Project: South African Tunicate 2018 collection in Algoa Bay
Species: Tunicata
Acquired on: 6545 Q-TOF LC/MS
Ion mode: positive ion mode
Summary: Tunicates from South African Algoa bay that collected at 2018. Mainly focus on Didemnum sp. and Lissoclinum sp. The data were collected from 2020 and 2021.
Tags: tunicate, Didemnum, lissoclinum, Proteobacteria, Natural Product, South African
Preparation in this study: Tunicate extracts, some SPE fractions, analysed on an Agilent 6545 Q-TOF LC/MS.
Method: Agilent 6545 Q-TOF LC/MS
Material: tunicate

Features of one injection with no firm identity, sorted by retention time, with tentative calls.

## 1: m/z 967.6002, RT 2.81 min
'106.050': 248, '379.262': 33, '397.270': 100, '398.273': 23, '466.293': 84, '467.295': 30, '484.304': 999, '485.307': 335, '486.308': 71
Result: Tentatively the lipid LPS O-16:0 (C22H46NO8P, [2M+H]+). This ion alone may not settle the call. Confidence 0.62.
Peak formulas, by exact mass: 106.050 C3H8NO3+

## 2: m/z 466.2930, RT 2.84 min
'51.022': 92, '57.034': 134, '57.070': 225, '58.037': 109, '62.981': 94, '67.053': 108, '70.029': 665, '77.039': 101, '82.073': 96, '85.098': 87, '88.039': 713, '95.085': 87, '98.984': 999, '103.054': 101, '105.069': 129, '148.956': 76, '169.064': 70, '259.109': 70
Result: Formula candidates: C22H45NO7P+, score 0.71. The first would be C22H44NO7P as [M+H]+. If C22H45NO7P+: assigned ions: 169.064 C12H9O+, 105.069 C8H9+, 103.054 C8H7+, 98.984 H4O4P+, 95.085 C7H11+, 88.039 C3H6NO2+, 77.039 C6H5+, 70.029 C3H4NO+, 67.053 C5H7+, 57.070 C4H9+, 57.034 C3H5O+, 51.022 C4H3+.

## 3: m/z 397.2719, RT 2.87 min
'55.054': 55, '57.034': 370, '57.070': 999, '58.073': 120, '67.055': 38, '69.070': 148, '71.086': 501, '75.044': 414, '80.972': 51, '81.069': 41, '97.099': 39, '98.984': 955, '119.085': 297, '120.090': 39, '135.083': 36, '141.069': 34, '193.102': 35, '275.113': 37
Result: Tentatively the lipid LPA O-16:0 (C19H41O6P, [M+H]+). Confidence 0.51.
Peak formulas, by exact mass: 55.054 C4H7+ | 57.034 C3H5O+ | 57.070 C4H9+ | 69.070 C5H9+ | 71.086 C5H11+ | 75.044 C3H7O2+ | 81.069 C6H9+ | 98.984 H4O4P+ | 119.085 C9H11+

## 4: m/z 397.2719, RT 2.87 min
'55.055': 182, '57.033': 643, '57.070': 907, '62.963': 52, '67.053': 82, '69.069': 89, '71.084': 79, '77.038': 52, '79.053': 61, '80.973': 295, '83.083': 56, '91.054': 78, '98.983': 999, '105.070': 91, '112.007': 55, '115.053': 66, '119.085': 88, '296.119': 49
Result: Tentatively the lipid LPA O-16:0 (C19H41O6P, [M+H]+). Confidence 0.66.
Peak formulas, by exact mass: 55.055 C4H7+ | 57.033 C3H5O+ | 57.070 C4H9+ | 69.069 C5H9+ | 77.038 C6H5+ | 80.973 H2O3P+ | 91.054 C7H7+ | 98.983 H4O4P+ | 105.070 C8H9+ | 119.085 C9H11+

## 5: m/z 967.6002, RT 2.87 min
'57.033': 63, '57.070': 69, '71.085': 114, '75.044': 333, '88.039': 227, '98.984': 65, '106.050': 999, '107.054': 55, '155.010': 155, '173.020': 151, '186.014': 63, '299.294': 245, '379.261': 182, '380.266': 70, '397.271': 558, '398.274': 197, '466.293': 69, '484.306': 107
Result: Tentatively the lipid LPS O-16:0 (C22H46NO8P, [2M+H]+). This ion alone may not settle the call. Confidence 0.53.
Peak formulas, by exact mass: 57.033 C3H5O+ | 57.070 C4H9+ | 71.085 C5H11+ | 75.044 C3H7O2+ | 88.039 C3H6NO2+ | 98.984 H4O4P+ | 106.050 C3H8NO3+ | 155.010 C3H8O5P+ | 173.020 C3H10O6P+ | 299.294 C19H39O2+

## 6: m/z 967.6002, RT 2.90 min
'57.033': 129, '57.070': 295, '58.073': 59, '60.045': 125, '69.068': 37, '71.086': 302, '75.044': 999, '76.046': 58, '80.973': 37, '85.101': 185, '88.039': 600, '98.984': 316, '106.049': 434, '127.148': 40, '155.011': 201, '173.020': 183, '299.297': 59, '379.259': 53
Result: Tentatively the lipid LPS O-16:0 (C22H46NO8P, [2M+H]+). This ion alone may not settle the call. Confidence 0.65.
Peak formulas, by exact mass: 57.033 C3H5O+ | 57.070 C4H9+ | 60.045 C2H6NO+ | 71.086 C5H11+ | 75.044 C3H7O2+ | 85.101 C6H13+ | 88.039 C3H6NO2+ | 98.984 H4O4P+ | 106.049 C3H8NO3+ | 127.148 C9H19+ | 155.011 C3H8O5P+ | 173.020 C5H5N2O5+

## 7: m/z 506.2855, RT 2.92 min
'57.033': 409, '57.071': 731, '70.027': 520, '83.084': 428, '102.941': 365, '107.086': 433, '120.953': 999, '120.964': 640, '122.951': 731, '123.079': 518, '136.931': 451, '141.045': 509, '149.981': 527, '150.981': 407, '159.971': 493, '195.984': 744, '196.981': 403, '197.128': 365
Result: The ion is C22H46NNaO8P+. This scan alone may not settle the call.

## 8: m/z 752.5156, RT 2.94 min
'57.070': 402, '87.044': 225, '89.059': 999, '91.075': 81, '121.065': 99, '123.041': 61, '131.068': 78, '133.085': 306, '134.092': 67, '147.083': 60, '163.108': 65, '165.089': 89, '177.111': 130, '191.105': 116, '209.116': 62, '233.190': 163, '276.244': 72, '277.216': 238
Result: [M+NH4]+ of C38H70O13, probably CC(C)(C)CC(C)(C)c1ccc(OCCOCCOCCOCCOCCOCCOCCOCCOCCOCCOCCOCCO)cc1. Confidence 0.72.
Structure candidates for C38H70O13 [M+NH4]+, most likely first: CC(C)(C)CC(C)(C)c1ccc(OCCOCCOCCOCCOCCOCCOCCOCCOCCOCCOCCOCCO)cc1, p=72% | CCCCCCCCc1ccc(OCCOCCOCCOCCOCCOCCOCCOCCOCCOCCOCCOCCO)cc1, p=4% | other, p=24%
Peak formulas, by exact mass: 57.070 C4H9+ (*C(C)(C)C) | 87.044 C4H7O2+ | 89.059 C4H9O2+ (*CCOCCO) | 91.075 C4H11O2+ (*CCOCCO) | 121.065 C8H9O+ | 133.085 C6H13O3+ (*CCOCCOCCO) | 177.111 C8H17O4+ (*CCOCCOCCOCCO) | 233.190 C16H25O+ (*CCOc1ccc(C(C)(C)CC(C)(C)C)cc1) | 277.216 C18H29O2+ (*CCOCCOc1ccc(C(C)(C)CC(C)(C)C)cc1)

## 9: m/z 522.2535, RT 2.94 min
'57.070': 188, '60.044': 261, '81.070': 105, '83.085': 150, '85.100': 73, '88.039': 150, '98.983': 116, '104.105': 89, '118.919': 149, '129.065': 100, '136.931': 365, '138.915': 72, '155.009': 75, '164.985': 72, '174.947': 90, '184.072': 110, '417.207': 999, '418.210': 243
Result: By mass alone: 129.065 C5H9N2O2+, 88.039 C3H6NO2+, 85.100 C6H13+, 83.085 C6H11+, 81.070 C6H9+, 60.044 C2H6NO+, 57.070 C4H9+.

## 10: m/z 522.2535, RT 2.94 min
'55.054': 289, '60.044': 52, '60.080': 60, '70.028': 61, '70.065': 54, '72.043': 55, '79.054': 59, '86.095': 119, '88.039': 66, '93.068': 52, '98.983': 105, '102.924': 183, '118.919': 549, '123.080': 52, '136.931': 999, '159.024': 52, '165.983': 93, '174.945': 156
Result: By mass alone: 88.039 C3H6NO2+, 79.054 C6H7+, 70.065 C4H8N+, 60.080 C3H10N+, 60.044 C2H6NO+, 55.054 C4H7+.

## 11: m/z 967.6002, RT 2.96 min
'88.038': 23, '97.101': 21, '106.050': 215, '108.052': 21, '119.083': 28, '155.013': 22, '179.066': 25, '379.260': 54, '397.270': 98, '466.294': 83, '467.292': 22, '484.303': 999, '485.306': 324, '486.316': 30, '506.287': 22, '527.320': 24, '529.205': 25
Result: Likely the lipid LPS O-16:0 (C22H46NO8P, [2M+H]+). This ion alone may not settle the call. Confidence 0.76.
Peak formulas, by exact mass: 106.050 C3H8NO3+

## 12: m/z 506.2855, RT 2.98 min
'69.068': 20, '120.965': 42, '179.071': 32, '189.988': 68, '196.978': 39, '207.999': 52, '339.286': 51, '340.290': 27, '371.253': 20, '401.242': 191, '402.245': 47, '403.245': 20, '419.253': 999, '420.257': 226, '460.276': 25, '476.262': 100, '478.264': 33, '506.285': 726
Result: Likely the lipid LPS O-16:0 (C22H46NO8P, [M+Na]+). Confidence 0.85.
Peak formulas, by exact mass: 189.988 C3H6NNaO5P+ | 207.999 C3H8NNaO6P+ | 339.286 C19H40NaO3+ | 401.242 C19H39NaO5P+ | 506.285 precursor

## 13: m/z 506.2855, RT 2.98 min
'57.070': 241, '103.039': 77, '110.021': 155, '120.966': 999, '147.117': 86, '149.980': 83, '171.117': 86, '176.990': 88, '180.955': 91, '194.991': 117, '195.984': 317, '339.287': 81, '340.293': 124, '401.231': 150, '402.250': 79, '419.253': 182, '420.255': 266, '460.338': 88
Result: The ion is C22H46NNaO8P+. This scan alone may not settle the call.

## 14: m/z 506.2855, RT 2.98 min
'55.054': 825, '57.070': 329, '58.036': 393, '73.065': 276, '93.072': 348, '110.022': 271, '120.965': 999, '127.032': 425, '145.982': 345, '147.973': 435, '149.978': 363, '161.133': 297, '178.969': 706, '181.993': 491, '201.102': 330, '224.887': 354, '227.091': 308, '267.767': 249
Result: The ion is C22H46NNaO8P+. This scan alone may not settle the call.

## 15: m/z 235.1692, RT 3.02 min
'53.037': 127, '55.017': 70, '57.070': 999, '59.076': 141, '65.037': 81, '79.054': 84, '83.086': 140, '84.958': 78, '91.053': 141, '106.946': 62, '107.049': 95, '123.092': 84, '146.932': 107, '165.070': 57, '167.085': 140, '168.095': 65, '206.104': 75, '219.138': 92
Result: Likely formula C15H22O2 ([M+H]+, ion C15H23O2+). Confidence 0.81.
Structure candidates for C15H22O2 [M+H]+, most likely first: 3,5-Ditert-butyl-4-hydroxybenzaldehyde, CC(C)(C)c1cc(C=O)cc(C(C)(C)C)c1O, p=17% | 3,5-Di-tert-butylsalicylaldehyde, CC(C)(C)c1cc(C=O)c(O)c(C(C)(C)C)c1, p=7% | Deca-4,6-diyn-1-yl 3-methylbutanoate, CCCC#CC#CCCCOC(=O)CC(C)C, p=3% | other, p=73%
Peak formulas, by exact mass: 57.070 C4H9+ | 79.054 C6H7+ | 91.053 C7H7+ | 107.049 C7H7O+ | 219.138 C14H19O2+
